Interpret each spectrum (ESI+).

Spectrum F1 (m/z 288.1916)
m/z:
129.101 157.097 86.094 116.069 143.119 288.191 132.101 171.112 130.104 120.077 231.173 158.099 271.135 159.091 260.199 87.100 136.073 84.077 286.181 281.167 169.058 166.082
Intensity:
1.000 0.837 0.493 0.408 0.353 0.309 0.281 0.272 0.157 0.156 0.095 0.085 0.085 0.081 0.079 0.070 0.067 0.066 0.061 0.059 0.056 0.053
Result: Ion C13H26N3O4+, likely [M+H]+ of C13H25N3O4; structure open. This scan alone may not settle the call. Confidence 0.74. Elutes at 2.2 min.
Annotated peaks: m/z 288.191 C13H26N3O4+ (precursor); m/z 171.112 C8H15N2O2+; m/z 166.082 C4H12N3O4+; m/z 159.091 C10H11N2+; m/z 157.097 C7H13N2O2+; m/z 132.101 C6H14NO2+; m/z 129.101 C6H13N2O+
Ranked candidates for C13H25N3O4 [M+H]+: 12% Gly-Ile-Val, CCC(C)C(NC(=O)CN)C(=O)NC(C(=O)O)C(C)C; 7% Val-Gly-Ile, CCC(C)C(NC(=O)CNC(=O)C(N)C(C)C)C(=O)O; 4% Gly-Val-Ile, CCC(C)C(NC(=O)C(NC(=O)CN)C(C)C)C(=O)O; 3% Ile-Gly-Val, CCC(C)C(N)C(=O)NCC(=O)NC(C(=O)O)C(C)C; 3% Val-Gly-Leu, CC(C)CC(NC(=O)CNC(=O)C(N)C(C)C)C(=O)O; 71% other

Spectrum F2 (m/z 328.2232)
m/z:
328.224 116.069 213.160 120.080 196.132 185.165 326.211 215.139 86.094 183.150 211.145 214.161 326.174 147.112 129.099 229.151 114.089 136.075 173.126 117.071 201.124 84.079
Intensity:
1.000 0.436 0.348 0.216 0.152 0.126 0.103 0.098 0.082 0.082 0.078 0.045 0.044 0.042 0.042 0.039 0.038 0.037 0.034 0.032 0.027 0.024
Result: Ion formula C16H30N3O4+; adduct and structure open. This scan alone may not settle the call. Elutes at 2.2 min.

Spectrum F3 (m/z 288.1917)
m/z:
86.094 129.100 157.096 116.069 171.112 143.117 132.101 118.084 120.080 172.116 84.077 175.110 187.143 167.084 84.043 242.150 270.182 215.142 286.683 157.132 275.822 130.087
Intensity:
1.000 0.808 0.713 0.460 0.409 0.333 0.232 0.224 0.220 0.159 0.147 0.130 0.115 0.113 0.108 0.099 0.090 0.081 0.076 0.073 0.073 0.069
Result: Ion C13H26N3O4+, likely [M+H]+ of C13H25N3O4; structure open. This scan alone may not settle the call. Confidence 0.74. Elutes at 2.2 min.
Annotated peaks: m/z 270.182 C13H24N3O3+ loss of H2O; m/z 242.150 C11H20N3O3+ loss of C2H6O; m/z 187.143 C9H19N2O2+; m/z 175.110 C10H13N3+•; m/z 171.112 C8H15N2O2+; m/z 157.096 C7H13N2O2+; m/z 143.117 C7H15N2O+; m/z 132.101 C6H14NO2+; m/z 130.087 C6H12NO2+; m/z 120.080 C8H10N+; m/z 116.069 C5H10NO2+
Ranked candidates for C13H25N3O4 [M+H]+: 12% Gly-Ile-Val, CCC(C)C(NC(=O)CN)C(=O)NC(C(=O)O)C(C)C; 7% Val-Gly-Ile, CCC(C)C(NC(=O)CNC(=O)C(N)C(C)C)C(=O)O; 4% Gly-Val-Ile, CCC(C)C(NC(=O)C(NC(=O)CN)C(C)C)C(=O)O; 3% Ile-Gly-Val, CCC(C)C(N)C(=O)NCC(=O)NC(C(=O)O)C(C)C; 3% Val-Gly-Leu, CC(C)CC(NC(=O)CNC(=O)C(N)C(C)C)C(=O)O; 71% other

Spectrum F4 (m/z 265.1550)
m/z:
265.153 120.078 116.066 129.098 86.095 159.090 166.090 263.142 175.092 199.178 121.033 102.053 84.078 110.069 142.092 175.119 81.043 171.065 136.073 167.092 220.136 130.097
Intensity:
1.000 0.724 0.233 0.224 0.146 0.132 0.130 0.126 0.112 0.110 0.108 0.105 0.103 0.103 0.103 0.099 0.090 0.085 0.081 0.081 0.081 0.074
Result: Ion C14H21N2O3+, likely [M+H]+ of C14H20N2O3; structure open. Elutes at 2.2 min.

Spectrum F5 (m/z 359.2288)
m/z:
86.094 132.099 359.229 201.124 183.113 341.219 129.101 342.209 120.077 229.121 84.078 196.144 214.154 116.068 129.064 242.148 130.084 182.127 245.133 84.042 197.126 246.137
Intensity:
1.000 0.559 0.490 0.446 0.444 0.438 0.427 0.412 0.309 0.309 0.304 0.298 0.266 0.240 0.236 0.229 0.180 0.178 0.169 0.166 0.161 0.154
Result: Best ion formula, uncertain: C16H31N4O5+. Elutes at 2.2 min.

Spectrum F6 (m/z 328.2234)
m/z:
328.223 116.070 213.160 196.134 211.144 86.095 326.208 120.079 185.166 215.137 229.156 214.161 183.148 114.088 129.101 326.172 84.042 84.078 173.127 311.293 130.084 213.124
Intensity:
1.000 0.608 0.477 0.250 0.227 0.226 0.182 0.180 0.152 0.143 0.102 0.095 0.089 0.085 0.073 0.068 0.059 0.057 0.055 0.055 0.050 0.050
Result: Tentatively Ile-Val-Pro, CCC(C)C(N)C(=O)NC(C(=O)N1CCCC1C(=O)O)C(C)C or a related isomer (C16H29N3O4, [M+H]+). Confidence 0.50. Elutes at 2.2 min.
Annotated peaks: m/z 328.223 C16H30N3O4+ (precursor); m/z 229.156 C14H19N3+•; m/z 215.137 C10H19N2O3+; m/z 213.160 C11H21N2O2+; m/z 211.144 C11H19N2O2+; m/z 183.148 C10H19N2O+; m/z 173.127 C8H17N2O2+; m/z 129.101 C6H13N2O+; m/z 116.070 C5H10NO2+
Ranked candidates for C16H29N3O4 [M+H]+: 6% Leu-Val-Pro, CC(C)CC(N)C(=O)NC(C(=O)N1CCCC1C(=O)O)C(C)C; 6% Ile-Val-Pro, CCC(C)C(N)C(=O)NC(C(=O)N1CCCC1C(=O)O)C(C)C; 88% other

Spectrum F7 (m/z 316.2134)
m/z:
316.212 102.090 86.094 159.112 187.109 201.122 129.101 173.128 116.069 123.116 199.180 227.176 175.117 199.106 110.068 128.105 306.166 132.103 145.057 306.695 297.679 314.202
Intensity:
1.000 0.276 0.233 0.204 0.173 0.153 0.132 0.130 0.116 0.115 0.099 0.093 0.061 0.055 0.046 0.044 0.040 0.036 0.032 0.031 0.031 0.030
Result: Best ion formula, uncertain: C16H30NO5+. This scan alone may not settle the call. Elutes at 2.2 min.

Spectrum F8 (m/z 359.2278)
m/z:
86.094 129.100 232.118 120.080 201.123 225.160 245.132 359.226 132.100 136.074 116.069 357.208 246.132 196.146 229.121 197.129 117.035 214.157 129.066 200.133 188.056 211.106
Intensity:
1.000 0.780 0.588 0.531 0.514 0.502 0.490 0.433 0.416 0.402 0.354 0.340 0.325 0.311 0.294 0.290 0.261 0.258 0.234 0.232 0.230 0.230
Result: Ion C16H31N4O5+, likely [M+H]+ of C16H30N4O5; structure open. This scan alone may not settle the call. Confidence 0.74. Elutes at 2.2 min.
Annotated peaks: m/z 359.226 C16H31N4O5+ (precursor); m/z 246.132 C11H20NO5+; m/z 232.118 C10H18NO5+; m/z 225.160 C12H21N2O2+; m/z 211.106 C10H15N2O3+; m/z 201.123 C9H17N2O3+; m/z 188.056 C7H10NO5+; m/z 136.074 C8H10NO+; m/z 129.066 C5H9N2O2+; m/z 120.080 C8H10N+

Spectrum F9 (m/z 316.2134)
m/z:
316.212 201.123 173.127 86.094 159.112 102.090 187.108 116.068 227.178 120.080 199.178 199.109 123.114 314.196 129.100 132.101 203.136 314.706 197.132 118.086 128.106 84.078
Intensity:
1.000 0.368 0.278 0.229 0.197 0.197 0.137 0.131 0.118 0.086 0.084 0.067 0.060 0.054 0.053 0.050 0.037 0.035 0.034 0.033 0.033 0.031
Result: Best ion formula, uncertain: C16H30NO5+. This scan alone may not settle the call. Elutes at 2.3 min.

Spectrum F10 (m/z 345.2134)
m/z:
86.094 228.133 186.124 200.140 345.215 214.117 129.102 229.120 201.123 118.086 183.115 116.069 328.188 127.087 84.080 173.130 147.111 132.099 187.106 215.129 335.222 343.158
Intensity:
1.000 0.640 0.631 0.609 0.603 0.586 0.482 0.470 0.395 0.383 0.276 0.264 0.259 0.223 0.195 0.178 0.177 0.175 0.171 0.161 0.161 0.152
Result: By mass alone: 118.086 C5H12NO2+, 116.069 C5H10NO2+, 84.080 C5H10N+. Commonly read as 84.080 (lysine or pipecolate immonium), though other structures fit. Elutes at 2.3 min.

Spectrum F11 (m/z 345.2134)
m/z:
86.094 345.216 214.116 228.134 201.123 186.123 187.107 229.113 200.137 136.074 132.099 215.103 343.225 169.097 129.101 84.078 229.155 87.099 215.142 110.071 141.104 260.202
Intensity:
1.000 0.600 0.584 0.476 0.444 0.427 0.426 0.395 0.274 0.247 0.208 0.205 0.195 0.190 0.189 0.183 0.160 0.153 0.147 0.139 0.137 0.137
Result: By mass alone: 169.097 C8H13N2O2+. Elutes at 2.3 min.

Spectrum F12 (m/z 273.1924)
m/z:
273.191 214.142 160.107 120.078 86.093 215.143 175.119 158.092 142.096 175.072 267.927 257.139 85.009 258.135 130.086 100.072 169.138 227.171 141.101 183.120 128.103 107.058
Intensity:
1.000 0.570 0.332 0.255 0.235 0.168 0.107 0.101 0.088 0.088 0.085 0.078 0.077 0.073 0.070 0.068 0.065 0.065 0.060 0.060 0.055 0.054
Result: Ion C12H25N4O3+, likely [M+H]+ of C12H24N4O3; structure open. This scan alone may not settle the call. Confidence 0.93. Elutes at 2.3 min.
Annotated peaks: m/z 273.191 C12H25N4O3+ (precursor); m/z 175.119 C6H15N4O2+ loss of C6H10O; m/z 160.107 C6H14N3O2+; m/z 158.092 C6H12N3O2+; m/z 142.096 C6H12N3O+; m/z 141.101 C7H13N2O+; m/z 130.086 C6H12NO2+
Ranked candidates for C12H24N4O3 [M+H]+: 11% CCC(C)C(NC(=O)CCCCNC(=N)N)C(=O)O (in silico); 7% CC(C)CC(NC(=O)CCCCNC(=N)N)C(=O)O (in silico); 82% other

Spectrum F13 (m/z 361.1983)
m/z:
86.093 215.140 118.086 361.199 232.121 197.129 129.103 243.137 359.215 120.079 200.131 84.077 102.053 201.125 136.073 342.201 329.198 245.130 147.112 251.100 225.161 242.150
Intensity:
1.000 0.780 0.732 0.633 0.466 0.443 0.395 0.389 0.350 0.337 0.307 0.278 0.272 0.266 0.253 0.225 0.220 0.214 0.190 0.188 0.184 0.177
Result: Neutral losses: C6H10O4 to 215.140. By mass alone: 147.112 C6H15N2O2+, 118.086 C5H12NO2+. Elutes at 2.3 min.

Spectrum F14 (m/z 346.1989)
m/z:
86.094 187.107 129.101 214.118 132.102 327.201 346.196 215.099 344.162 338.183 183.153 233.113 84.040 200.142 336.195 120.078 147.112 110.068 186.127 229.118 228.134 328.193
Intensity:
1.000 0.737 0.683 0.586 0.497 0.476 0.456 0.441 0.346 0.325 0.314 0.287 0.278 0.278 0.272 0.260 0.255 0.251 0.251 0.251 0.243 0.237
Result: Ion formula C15H28N3O6+; adduct and structure open. This scan alone may not settle the call. Elutes at 2.3 min.

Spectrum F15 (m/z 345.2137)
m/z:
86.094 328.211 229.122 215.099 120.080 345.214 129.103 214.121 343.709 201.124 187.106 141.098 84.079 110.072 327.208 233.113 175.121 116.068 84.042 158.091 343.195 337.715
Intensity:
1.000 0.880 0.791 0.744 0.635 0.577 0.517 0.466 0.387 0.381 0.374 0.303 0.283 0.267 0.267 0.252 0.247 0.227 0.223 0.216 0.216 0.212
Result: Best ion formula, uncertain: C15H29N4O5+. This scan alone may not settle the call. Elutes at 2.3 min.

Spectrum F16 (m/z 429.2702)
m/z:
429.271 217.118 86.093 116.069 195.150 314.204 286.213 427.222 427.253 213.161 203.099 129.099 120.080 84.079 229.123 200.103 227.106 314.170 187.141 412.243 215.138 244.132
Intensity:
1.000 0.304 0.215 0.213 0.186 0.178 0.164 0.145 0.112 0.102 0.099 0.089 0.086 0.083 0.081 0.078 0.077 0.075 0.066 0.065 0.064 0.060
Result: Ion formula C20H37N4O6+; adduct and structure open. This scan alone may not settle the call. Elutes at 2.3 min.

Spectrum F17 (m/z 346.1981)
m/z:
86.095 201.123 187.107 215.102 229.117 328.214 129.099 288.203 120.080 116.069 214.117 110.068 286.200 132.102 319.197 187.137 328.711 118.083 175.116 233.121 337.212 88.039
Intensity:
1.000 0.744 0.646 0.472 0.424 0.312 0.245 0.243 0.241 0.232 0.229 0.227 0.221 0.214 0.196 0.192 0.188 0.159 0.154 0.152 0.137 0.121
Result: Ion C15H28N3O6+, likely [M+H]+ of C15H27N3O6; structure open. Elutes at 2.3 min.

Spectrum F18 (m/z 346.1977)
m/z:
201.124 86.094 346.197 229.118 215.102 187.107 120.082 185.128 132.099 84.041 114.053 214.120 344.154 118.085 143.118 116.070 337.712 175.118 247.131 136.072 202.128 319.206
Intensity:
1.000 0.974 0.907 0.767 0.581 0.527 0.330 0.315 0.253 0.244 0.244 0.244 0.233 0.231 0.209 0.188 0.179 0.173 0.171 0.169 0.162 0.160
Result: Best ion formula, uncertain: C15H28N3O6+. Confidence 0.83. Elutes at 2.4 min.
Annotated peaks: m/z 346.197 C15H28N3O6+ (precursor); m/z 247.131 C13H17N3O2+•; m/z 229.118 C10H17N2O4+; m/z 215.102 C9H15N2O4+; m/z 201.124 C9H17N2O3+; m/z 187.107 C8H15N2O3+; m/z 185.128 C9H17N2O2+; m/z 143.118 C7H15N2O+; m/z 118.085 C5H12NO2+; m/z 116.070 C5H10NO2+
Ranked candidates for C15H27N3O6 [M+H]+: 15% Leu-Asp-Val, CC(C)CC(N)C(=O)NC(CC(=O)O)C(=O)NC(C(=O)O)C(C)C; 10% Val-Asp-Ile, CCC(C)C(NC(=O)C(CC(=O)O)NC(=O)C(N)C(C)C)C(=O)O; 8% Ile-Asp-Val, CCC(C)C(N)C(=O)NC(CC(=O)O)C(=O)NC(C(=O)O)C(C)C; 67% other

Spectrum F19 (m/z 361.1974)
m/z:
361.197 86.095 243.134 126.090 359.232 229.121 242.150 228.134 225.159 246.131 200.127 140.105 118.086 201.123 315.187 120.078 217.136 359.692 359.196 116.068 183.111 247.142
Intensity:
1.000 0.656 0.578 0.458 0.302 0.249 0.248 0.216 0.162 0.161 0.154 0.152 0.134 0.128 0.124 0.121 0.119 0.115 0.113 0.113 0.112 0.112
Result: By mass alone: 118.086 C5H12NO2+. Elutes at 2.4 min.

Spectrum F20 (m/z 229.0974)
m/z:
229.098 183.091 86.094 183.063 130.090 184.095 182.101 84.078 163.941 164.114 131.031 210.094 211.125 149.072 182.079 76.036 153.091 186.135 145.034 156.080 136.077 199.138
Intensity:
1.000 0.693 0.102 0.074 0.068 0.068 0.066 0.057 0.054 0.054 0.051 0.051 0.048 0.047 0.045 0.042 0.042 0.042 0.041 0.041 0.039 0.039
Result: Neutral losses: CH2O2 to 183.091. Tentative formulas, best first: C13H13N2O2+ (28% of fragment height). If right, neutral C13H12N2O2, [M+H]+. Assuming C13H13N2O2+: peaks explained: 183.091 C12H11N2+, 156.080 C11H10N+. Elutes at 2.4 min.

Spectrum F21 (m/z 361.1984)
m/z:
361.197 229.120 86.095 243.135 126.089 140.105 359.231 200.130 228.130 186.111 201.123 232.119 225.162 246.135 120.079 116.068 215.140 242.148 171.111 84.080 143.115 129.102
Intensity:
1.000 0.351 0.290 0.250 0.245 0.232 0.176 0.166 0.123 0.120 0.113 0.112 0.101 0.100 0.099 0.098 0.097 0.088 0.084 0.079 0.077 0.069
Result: Neutral losses: C6H10O4 to 215.140. By mass alone: 84.080 C5H10N+. Commonly read as 84.080 (lysine or pipecolate immonium), though other structures fit. Elutes at 2.4 min.

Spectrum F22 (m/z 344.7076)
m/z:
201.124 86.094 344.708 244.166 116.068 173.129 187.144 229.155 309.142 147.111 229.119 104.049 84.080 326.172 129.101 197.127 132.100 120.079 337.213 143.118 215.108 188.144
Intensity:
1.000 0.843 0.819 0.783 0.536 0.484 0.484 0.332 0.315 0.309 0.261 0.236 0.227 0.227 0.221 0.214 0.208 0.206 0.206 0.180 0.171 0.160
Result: By mass alone: 143.118 C7H15N2O+, 104.049 C7H6N+. Elutes at 2.4 min.

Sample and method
Organism or sample type: Mus musculus
MS platform: maXis
Sample: antibiotics: none; time: 11 months; health: NASH, HCC, no IgA; material: feces; method: reverse phase C18, ESI positive, maXis Impact HD; extract: ethanol-water (9:1); genotype: Iga knockout; strain: C57Bl/6; treatment: high-fat diet
Title: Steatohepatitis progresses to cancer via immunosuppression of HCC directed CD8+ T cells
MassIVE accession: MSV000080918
